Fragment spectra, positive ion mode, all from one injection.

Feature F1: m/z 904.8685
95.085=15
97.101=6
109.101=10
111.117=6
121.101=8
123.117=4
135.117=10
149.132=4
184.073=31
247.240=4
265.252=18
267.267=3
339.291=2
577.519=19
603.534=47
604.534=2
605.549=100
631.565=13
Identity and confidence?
Small ions: 135.117 C10H15+, 121.101 C9H13+, 111.117 C8H15+, 109.101 C8H13+, 97.101 C7H13+, 95.085 C7H11+. Retention 73.3 min.

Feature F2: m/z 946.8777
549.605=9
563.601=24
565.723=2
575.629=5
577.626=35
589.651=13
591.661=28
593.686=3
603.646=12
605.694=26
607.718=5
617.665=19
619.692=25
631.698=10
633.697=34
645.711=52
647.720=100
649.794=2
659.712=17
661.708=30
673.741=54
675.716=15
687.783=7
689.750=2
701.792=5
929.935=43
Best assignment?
Ion formula probably C60H116NO6+. Retention 73.0 min.

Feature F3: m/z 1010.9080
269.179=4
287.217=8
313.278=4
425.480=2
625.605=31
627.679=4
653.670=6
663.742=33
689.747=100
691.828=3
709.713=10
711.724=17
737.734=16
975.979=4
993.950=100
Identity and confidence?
Ion formula probably C65H120NO6+. Retention 73.2 min.

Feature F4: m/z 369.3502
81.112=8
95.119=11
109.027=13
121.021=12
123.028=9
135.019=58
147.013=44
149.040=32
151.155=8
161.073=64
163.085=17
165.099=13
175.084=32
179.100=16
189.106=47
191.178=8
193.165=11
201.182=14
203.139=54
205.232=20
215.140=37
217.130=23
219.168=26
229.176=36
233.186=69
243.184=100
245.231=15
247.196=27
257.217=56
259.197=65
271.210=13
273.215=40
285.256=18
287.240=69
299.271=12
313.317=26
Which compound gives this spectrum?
Composition C27H45+; not identified further. This scan alone may not settle the call. Some main peaks are unassigned, so the spectrum may be mixed. Retention 73.3 min.

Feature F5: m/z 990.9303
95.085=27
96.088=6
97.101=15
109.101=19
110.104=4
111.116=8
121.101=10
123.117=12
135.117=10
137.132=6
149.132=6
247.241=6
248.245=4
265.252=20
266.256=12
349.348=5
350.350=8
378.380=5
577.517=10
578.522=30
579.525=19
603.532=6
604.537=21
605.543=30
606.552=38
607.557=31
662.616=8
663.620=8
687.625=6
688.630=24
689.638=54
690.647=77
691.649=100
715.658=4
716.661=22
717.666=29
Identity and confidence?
Ion formula probably C63H122NO6+. The selected precursor is its M+2 isotope peak. Retention 73.7 min.

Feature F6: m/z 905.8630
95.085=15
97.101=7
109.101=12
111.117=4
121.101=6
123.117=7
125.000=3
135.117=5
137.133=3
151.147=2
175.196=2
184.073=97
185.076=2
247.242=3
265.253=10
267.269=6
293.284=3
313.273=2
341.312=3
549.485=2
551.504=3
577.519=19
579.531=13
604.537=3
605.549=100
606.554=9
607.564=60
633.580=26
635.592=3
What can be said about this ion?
Small ions: 135.117 C10H15+, 123.117 C9H15+, 121.101 C9H13+, 109.101 C8H13+, 97.101 C7H13+, 95.085 C7H11+. Retention 73.1 min.

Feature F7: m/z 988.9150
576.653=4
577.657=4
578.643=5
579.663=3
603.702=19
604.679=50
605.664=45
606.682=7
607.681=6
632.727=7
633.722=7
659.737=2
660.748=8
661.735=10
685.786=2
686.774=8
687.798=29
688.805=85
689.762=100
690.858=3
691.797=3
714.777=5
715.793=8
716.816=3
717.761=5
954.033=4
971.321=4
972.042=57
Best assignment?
Ion formula probably C63H120NO6+. The selected precursor is its M+2 isotope peak. Retention 73.2 min.

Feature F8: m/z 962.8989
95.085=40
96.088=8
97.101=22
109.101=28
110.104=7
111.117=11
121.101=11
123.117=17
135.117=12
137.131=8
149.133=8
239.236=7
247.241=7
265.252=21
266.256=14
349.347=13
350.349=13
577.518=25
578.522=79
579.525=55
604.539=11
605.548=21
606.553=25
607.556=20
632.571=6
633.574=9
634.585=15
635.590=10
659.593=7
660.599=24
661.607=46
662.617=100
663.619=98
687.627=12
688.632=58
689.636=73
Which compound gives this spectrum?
Ion formula probably C61H118NO6+. The selected precursor is its M+2 isotope peak. Retention 73.1 min.

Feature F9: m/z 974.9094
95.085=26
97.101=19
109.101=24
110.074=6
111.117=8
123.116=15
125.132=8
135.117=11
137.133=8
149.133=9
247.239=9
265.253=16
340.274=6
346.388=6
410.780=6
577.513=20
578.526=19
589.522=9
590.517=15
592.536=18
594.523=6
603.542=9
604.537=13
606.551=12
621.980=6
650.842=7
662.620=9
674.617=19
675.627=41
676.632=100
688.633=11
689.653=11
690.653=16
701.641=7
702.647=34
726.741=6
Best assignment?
Composition C62H120NO6+; not identified further. Retention 73.5 min.

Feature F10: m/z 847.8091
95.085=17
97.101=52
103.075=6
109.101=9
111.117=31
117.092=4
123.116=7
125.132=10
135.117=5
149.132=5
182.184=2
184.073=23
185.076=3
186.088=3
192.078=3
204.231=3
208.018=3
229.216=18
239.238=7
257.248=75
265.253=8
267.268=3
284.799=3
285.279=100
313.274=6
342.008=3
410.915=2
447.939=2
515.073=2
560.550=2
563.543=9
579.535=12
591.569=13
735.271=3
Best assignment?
Ion formula probably C55H107O5+. Retention 73.0 min.
Annotated peaks: 95.085 C7H11+ | 97.101 C7H13+ | 103.075 C5H11O2+ | 109.101 C8H13+ | 111.117 C8H15+ | 117.092 C6H13O2+ | 123.116 C9H15+ | 125.132 C9H17+ | 135.117 C10H15+ | 149.132 C11H17+ | 184.073 C9H12O4+• | 229.216 C14H29O2+ | 257.248 C16H33O2+ | 265.253 C18H33O+ | 285.279 C18H37O2+ | 313.274 C19H37O3+ | 579.535 C37H71O4+ | 591.569 C39H75O3+

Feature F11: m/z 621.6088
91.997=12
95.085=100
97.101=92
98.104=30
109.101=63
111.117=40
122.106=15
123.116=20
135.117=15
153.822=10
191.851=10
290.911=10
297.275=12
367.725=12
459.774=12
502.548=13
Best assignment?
Small ions: 135.117 C10H15+, 123.116 C9H15+, 111.117 C8H15+, 109.101 C8H13+, 97.101 C7H13+, 95.085 C7H11+. Ranked ion formulas (unconfirmed): C43H77N2+ (58% of fragment height). Retention 73.7 min.

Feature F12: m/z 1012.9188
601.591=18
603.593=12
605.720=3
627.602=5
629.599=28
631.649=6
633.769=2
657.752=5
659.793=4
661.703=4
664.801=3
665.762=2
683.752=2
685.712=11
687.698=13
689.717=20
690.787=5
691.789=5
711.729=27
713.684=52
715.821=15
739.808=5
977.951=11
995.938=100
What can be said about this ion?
Ion formula probably C65H120NO6+. The selected precursor is its M+2 isotope peak. Retention 73.3 min.

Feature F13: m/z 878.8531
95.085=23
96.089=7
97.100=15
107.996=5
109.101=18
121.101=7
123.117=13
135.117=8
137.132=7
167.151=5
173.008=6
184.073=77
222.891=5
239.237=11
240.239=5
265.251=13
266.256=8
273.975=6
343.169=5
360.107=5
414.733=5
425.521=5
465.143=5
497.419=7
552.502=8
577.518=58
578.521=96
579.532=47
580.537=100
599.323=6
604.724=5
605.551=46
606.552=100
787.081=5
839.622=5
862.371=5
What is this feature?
Small ions: 173.008 C6H5O6+, 137.132 C10H17+, 135.117 C10H15+, 123.117 C9H15+, 121.101 C9H13+, 109.101 C8H13+, 97.100 C7H13+, 95.085 C7H11+. Retention 73.4 min.

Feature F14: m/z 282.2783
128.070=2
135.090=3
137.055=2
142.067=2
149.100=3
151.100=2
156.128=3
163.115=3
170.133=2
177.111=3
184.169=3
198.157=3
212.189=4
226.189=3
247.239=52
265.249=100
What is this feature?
Composition C18H36NO+; not identified further. This scan alone may not settle the call. Retention 73.8 min.

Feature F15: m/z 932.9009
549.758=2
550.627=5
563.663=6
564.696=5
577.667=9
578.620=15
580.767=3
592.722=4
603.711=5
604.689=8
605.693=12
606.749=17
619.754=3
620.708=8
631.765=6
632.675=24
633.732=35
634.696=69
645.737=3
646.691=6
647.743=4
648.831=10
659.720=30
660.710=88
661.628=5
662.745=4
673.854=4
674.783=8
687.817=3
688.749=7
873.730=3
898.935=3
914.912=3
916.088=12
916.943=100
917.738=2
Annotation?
Ion formula probably C60H118NO5+. This scan alone may not settle the call. Retention 73.8 min.

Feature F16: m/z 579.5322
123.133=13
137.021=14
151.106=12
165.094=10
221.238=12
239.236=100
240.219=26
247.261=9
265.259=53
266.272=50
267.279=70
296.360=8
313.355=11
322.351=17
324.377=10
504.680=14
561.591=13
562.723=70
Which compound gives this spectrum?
Composition C37H71O4+; not identified further. This scan alone may not settle the call. Retention 73.1 min.

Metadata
Sample origin: Homo sapiens
Acquired on: LTQ Orbitrap Velos
Study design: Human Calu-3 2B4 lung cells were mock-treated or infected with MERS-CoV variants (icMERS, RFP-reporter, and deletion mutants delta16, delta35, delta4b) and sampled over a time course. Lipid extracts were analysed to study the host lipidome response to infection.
Material: Calu-3 2B4 cells
Method: lipidomics, positive mode
Treatment: MERS-CoV expressing RFP infection
Time: 7 hours
Study: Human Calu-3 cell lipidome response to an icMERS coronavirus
